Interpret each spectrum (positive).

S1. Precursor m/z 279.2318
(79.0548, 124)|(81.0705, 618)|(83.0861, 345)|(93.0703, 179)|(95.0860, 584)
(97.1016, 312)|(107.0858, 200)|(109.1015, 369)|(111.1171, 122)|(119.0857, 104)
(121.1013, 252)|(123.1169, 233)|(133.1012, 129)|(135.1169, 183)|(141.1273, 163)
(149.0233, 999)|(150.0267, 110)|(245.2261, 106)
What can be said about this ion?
The ion is C18H31O2+. RT 328 s.
Peak formulas, by exact mass: 79.0548 C6H7+; 81.0705 C6H9+; 83.0861 C6H11+; 93.0703 C7H9+; 95.0860 C7H11+; 97.1016 C7H13+; 107.0858 C8H11+; 109.1015 C8H13+; 111.1171 C8H15+; 119.0857 C9H11+; 123.1169 C9H15+; 135.1169 C10H15+; 141.1273 C9H17O+

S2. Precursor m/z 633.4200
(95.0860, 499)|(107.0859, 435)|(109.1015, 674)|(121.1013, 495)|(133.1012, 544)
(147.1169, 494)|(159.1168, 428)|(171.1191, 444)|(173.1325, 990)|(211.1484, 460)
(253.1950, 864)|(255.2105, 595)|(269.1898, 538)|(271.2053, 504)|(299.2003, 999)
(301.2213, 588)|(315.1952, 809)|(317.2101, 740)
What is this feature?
Tentative composition C40H57O6+. RT 330 s.
Peak formulas, by exact mass: 95.0860 C7H11+; 107.0859 C8H11+; 109.1015 C8H13+; 147.1169 C11H15+; 159.1168 C12H15+; 173.1325 C13H17+; 211.1484 C16H19+; 253.1950 C19H25+; 255.2105 C19H27+; 269.1898 C19H25O+; 271.2053 C19H27O+; 299.2003 C20H27O2+; 315.1952 C20H27O3+; 317.2101 C20H29O3+

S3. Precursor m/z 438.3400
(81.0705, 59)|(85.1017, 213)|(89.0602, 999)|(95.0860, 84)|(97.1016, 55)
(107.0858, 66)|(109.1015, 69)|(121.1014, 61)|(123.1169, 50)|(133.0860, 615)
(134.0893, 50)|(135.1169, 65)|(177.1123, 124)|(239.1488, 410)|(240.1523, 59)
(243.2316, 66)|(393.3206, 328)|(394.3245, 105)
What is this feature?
Precursor loses CH3NO to 393.3206. Low-mass fragments fit 135.1169 C10H15+, 123.1169 C9H15+, 109.1015 C8H13+, 107.0858 C8H11+, 97.1016 C7H13+, 95.0860 C7H11+, 89.0602 C4H9O2+, 85.1017 C6H13+, 81.0705 C6H9+. Candidate ion formulas, none certain: C22H48NO7+, score 0.10. RT 333 s.

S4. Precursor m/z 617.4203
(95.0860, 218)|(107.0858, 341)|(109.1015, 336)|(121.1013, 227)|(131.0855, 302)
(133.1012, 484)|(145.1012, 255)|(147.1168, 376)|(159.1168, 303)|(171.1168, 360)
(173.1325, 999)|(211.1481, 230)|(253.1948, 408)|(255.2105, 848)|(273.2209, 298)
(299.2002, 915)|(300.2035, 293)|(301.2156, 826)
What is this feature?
Tentative composition C40H57O5+. Another ion of the same compound would help confirm this. RT 333 s.
Peak formulas, by exact mass: 95.0860 C7H11+; 107.0858 C8H11+; 109.1015 C8H13+; 131.0855 C10H11+; 145.1012 C11H13+; 147.1168 C11H15+; 159.1168 C12H15+; 171.1168 C13H15+; 173.1325 C13H17+; 211.1481 C16H19+; 253.1948 C19H25+; 255.2105 C19H27+; 273.2209 C19H29O+; 299.2002 C20H27O2+; 301.2156 C20H29O2+

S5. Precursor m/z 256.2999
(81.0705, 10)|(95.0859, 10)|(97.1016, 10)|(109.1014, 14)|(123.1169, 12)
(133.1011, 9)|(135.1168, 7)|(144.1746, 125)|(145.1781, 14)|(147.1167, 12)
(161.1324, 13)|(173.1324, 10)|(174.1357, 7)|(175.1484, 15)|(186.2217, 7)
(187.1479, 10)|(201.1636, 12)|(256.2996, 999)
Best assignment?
The ion is C17H38N+. This scan alone may not settle the call. RT 334 s.
Peak formulas, by exact mass: 97.1016 C7H13+; 144.1746 C9H22N+; 186.2217 C12H28N+; 256.2996 C17H38N+ (precursor)

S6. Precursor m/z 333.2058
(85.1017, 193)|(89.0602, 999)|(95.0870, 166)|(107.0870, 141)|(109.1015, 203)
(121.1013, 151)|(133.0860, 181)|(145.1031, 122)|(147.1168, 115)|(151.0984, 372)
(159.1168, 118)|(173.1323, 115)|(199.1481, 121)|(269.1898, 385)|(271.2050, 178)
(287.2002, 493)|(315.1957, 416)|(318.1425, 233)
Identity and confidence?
Precursor loses H2O to 315.1957, CH2O2 to 287.2002, CH2O2 + H2O to 269.1898. Low-mass fragments fit 173.1323 C13H17+, 159.1168 C12H15+, 147.1168 C11H15+, 109.1015 C8H13+, 89.0602 C4H9O2+, 85.1017 C6H13+. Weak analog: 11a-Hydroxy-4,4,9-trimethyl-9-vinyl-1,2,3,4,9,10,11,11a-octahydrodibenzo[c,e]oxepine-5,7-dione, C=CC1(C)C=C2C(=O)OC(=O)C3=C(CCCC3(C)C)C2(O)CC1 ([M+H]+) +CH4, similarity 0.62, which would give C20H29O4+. RT 337 s.

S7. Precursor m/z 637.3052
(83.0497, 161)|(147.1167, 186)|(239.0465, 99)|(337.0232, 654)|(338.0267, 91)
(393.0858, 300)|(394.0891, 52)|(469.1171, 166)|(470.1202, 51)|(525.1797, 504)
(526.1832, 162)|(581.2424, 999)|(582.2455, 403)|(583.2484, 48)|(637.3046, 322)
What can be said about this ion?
Tentative composition C33H51O8P2+. RT 338 s.
Peak formulas, by exact mass: 83.0497 C5H7O+; 147.1167 C11H15+; 239.0465 C11H12O4P+; 337.0232 C11H15O8P2+; 393.0858 C15H23O8P2+; 469.1171 C21H27O8P2+; 525.1797 C25H35O8P2+; 581.2424 C29H43O8P2+; 637.3046 C33H51O8P2+ (precursor)

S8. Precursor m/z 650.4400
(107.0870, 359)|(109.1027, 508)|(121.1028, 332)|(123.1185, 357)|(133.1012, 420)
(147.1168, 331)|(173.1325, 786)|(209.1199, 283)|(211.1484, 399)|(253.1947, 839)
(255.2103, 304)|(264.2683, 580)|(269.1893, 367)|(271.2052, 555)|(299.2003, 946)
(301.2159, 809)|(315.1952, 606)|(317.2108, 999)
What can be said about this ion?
Tentative composition C40H60NO6+. RT 344 s.
Peak formulas, by exact mass: 147.1168 C11H15+; 173.1325 C13H17+; 209.1199 C15H15N+•; 211.1484 C16H19+; 253.1947 C19H25+; 255.2103 C19H27+; 264.2683 C18H34N+; 269.1893 C19H25O+; 271.2052 C19H27O+; 299.2003 C20H27O2+; 301.2159 C20H29O2+; 315.1952 C20H27O3+; 317.2108 C20H29O3+

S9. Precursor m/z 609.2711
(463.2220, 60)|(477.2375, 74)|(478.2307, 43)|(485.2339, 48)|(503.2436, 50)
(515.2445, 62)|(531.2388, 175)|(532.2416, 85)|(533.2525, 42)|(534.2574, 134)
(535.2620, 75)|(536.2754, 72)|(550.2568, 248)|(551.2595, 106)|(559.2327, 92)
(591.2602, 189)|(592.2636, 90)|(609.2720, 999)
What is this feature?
Tentative composition C35H37N4O6+. RT 345 s.
Peak formulas, by exact mass: 463.2220 C27H31N2O5+; 477.2375 C28H33N2O5+; 531.2388 C33H31N4O3+; 535.2620 C34H35N2O4+; 536.2754 C33H36N4O3+•; 559.2327 C34H31N4O4+; 591.2602 C35H35N4O5+; 609.2720 C35H37N4O6+ (precursor)

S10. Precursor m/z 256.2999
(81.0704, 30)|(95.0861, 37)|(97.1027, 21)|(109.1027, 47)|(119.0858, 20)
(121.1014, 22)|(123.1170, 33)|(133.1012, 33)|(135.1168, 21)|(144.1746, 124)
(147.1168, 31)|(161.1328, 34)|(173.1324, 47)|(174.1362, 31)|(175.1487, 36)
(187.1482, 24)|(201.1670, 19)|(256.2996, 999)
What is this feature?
The ion is C17H38N+. RT 346 s.

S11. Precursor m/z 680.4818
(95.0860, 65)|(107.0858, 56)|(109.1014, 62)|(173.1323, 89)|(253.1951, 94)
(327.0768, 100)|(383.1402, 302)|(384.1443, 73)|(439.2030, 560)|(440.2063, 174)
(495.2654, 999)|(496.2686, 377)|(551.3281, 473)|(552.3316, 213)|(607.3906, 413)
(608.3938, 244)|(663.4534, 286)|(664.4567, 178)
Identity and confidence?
[M+NH4]+ of C42H63O4P, probably Tris(2,4-di-tert-butylphenyl)phosphate, CC(C)(C)c1ccc(OP(=O)(Oc2ccc(C(C)(C)C)cc2C(C)(C)C)Oc2ccc(C(C)(C)C)cc2C(C)(C)C)c(C(C)(C)C)c1. RT 346 s.
Candidates for C42H63O4P [M+NH4]+, with the chance of each: Tris(2,4-di-tert-butylphenyl)phosphate, CC(C)(C)c1ccc(OP(=O)(Oc2ccc(C(C)(C)C)cc2C(C)(C)C)Oc2ccc(C(C)(C)C)cc2C(C)(C)C)c(C(C)(C)C)c1, p=83%; not listed, p=17%
Peak formulas, by exact mass: 95.0860 C7H11+; 107.0858 C8H11+; 109.1014 C8H13+; 173.1323 C13H17+; 253.1951 C19H25+; 327.0768 C18H16O4P+; 383.1402 C22H24O4P+; 439.2030 C26H32O4P+; 495.2654 C30H40O4P+; 551.3281 C34H48O4P+; 607.3906 C38H56O4P+; 663.4534 C42H64O4P+; 664.4567 C42H65O4P+•

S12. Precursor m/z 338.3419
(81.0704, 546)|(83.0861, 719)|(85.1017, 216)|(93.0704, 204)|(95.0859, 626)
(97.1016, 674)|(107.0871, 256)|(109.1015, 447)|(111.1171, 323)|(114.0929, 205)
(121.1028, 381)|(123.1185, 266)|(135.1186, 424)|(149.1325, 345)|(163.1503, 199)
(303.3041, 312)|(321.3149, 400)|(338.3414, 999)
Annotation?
Likely formula C22H43NO ([M+H]+, ion C22H44NO+). RT 347 s.
Peak formulas, by exact mass: 81.0704 C6H9+; 83.0861 C6H11+; 85.1017 C6H13+; 93.0704 C7H9+; 95.0859 C7H11+; 97.1016 C7H13+; 109.1015 C8H13+; 111.1171 C8H15+; 149.1325 C11H17+; 303.3041 C22H39+; 321.3149 C22H41O+; 338.3414 C22H44NO+ (precursor)

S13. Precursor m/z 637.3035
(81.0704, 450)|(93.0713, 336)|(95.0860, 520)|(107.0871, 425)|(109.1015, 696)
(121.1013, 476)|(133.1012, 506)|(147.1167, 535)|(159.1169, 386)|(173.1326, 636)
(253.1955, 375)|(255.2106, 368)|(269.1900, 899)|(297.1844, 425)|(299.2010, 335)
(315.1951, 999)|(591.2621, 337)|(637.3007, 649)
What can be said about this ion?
Tentative composition C37H41N4O6+. This scan alone may not settle the call. RT 348 s.
Peak formulas, by exact mass: 81.0704 C6H9+; 95.0860 C7H11+; 109.1015 C8H13+; 147.1167 C11H15+; 159.1169 C12H15+; 173.1326 C13H17+; 253.1955 C19H25+; 255.2106 C19H27+; 269.1900 C19H25O+; 297.1844 C20H25O2+; 299.2010 C20H27O2+; 315.1951 C20H27O3+; 591.2621 C35H35N4O5+; 637.3007 C37H41N4O6+ (precursor)

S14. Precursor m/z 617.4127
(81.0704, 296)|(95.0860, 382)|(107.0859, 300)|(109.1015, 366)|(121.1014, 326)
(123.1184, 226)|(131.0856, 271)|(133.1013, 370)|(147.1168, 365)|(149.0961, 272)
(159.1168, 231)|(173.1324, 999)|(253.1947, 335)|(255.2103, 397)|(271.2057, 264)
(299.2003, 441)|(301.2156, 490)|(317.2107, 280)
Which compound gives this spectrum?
Low-mass fragments fit 173.1324 C13H17+, 159.1168 C12H15+, 147.1168 C11H15+, 131.0856 C10H11+, 109.1015 C8H13+, 107.0859 C8H11+, 95.0860 C7H11+, 81.0704 C6H9+. RT 349 s.

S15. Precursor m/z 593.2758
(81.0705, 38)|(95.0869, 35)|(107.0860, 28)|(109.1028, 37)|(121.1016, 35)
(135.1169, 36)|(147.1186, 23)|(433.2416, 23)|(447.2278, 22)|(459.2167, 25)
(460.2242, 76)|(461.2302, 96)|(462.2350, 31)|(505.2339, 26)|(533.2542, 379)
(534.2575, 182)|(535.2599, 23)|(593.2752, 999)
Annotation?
Precursor loses C2H4O2 to 533.2542. Low-mass fragments fit 135.1169 C10H15+, 107.0860 C8H11+, 81.0705 C6H9+. RT 350 s.

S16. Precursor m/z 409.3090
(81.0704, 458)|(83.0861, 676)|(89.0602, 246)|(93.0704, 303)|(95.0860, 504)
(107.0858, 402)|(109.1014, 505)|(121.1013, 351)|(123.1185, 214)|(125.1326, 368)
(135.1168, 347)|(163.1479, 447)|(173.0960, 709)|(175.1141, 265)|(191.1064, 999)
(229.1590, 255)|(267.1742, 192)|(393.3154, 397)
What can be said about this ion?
Low-mass fragments fit 163.1479 C12H19+, 135.1168 C10H15+, 125.1326 C9H17+, 109.1014 C8H13+, 107.0858 C8H11+, 95.0860 C7H11+, 93.0704 C7H9+, 89.0602 C4H9O2+, 83.0861 C6H11+, 81.0704 C6H9+. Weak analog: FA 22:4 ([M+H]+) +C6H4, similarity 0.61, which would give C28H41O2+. RT 351 s.

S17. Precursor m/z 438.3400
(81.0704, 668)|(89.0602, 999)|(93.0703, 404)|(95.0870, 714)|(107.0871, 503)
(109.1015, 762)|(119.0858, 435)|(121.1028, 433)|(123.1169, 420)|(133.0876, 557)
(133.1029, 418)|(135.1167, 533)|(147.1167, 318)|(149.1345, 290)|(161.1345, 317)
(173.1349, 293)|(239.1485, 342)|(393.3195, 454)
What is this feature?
Precursor loses CH3NO to 393.3195. Low-mass fragments fit 147.1167 C11H15+, 135.1167 C10H15+, 123.1169 C9H15+, 119.0858 C9H11+, 109.1015 C8H13+, 93.0703 C7H9+, 89.0602 C4H9O2+, 81.0704 C6H9+. RT 352 s.

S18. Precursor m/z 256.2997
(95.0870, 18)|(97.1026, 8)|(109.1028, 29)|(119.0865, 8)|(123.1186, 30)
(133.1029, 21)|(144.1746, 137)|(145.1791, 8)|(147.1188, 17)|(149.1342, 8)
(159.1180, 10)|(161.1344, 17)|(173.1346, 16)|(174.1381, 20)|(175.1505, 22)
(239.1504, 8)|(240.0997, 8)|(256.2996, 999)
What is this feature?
The ion is C17H38N+. This scan alone may not settle the call. RT 352 s.

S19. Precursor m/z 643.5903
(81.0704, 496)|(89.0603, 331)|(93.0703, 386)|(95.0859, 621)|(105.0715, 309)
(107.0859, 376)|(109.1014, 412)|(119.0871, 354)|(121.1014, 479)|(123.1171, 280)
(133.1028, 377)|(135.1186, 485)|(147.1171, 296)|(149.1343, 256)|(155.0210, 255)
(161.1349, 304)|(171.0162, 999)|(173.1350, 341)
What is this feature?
Low-mass fragments fit 147.1171 C11H15+, 123.1171 C9H15+, 109.1014 C8H13+, 107.0859 C8H11+, 95.0859 C7H11+, 93.0703 C7H9+, 89.0603 C4H9O2+, 81.0704 C6H9+. RT 353 s.

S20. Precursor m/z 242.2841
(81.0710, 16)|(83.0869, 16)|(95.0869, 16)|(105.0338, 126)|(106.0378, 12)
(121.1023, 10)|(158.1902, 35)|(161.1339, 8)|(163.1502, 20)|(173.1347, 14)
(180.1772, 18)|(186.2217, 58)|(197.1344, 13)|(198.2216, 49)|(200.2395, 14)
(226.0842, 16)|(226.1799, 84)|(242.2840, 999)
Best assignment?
Tentative composition C16H36N+. This scan alone may not settle the call. RT 353 s.

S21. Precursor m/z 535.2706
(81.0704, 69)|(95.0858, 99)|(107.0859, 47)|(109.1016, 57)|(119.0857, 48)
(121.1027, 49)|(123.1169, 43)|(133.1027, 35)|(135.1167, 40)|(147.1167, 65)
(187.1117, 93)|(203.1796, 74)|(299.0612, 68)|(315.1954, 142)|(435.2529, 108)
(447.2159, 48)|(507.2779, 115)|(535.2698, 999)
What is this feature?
Precursor loses CO to 507.2779. Low-mass fragments fit 147.1167 C11H15+, 135.1167 C10H15+, 123.1169 C9H15+, 119.0857 C9H11+, 109.1016 C8H13+, 107.0859 C8H11+, 95.0858 C7H11+, 81.0704 C6H9+. RT 356 s.

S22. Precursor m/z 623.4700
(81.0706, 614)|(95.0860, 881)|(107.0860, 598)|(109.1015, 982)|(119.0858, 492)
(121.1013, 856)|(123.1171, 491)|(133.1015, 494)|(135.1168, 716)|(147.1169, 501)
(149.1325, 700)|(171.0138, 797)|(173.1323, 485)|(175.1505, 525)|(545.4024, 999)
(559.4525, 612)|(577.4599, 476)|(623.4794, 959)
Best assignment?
Precursor loses CH2O2 + H2O to 559.4525. Low-mass fragments fit 173.1323 C13H17+, 149.1325 C11H17+, 147.1169 C11H15+, 135.1168 C10H15+, 123.1171 C9H15+, 119.0858 C9H11+, 109.1015 C8H13+, 107.0860 C8H11+, 95.0860 C7H11+, 81.0706 C6H9+. RT 356 s.

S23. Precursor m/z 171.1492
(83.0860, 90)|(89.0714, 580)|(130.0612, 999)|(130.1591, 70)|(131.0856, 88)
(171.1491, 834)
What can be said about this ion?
Likely formula C9H18N2O ([M+H]+, ion C9H19N2O+). RT 357 s.

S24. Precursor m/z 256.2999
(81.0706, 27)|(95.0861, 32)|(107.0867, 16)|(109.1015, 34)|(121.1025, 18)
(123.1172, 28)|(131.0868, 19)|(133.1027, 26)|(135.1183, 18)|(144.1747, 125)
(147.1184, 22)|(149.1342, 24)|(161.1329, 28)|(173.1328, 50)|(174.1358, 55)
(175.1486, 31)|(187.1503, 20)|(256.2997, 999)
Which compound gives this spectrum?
The ion is C17H38N+. RT 358 s.

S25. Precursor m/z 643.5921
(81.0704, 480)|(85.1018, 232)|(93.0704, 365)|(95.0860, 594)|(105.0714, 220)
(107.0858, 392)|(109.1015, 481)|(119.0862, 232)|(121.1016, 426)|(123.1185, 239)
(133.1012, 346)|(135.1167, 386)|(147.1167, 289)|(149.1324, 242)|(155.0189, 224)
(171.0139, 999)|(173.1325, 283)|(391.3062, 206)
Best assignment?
Low-mass fragments fit 173.1325 C13H17+, 149.1324 C11H17+, 147.1167 C11H15+, 135.1167 C10H15+, 119.0862 C9H11+, 109.1015 C8H13+, 107.0858 C8H11+, 95.0860 C7H11+, 93.0704 C7H9+, 85.1018 C6H13+, 81.0704 C6H9+. RT 359 s.

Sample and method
Organism listed for the study: Homo sapiens
Acquired on: Q Exactive
Preparation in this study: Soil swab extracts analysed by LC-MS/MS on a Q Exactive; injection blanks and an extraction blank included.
Run details: treatment: corpse decomposition; time: 0 days since placement; setting: pine forest; material: soil beneath corpse left hip; health: pre rupture
Project: Soil from Forensics Body Decomposition Project
Tags: Corpse, Swab, Decomposition
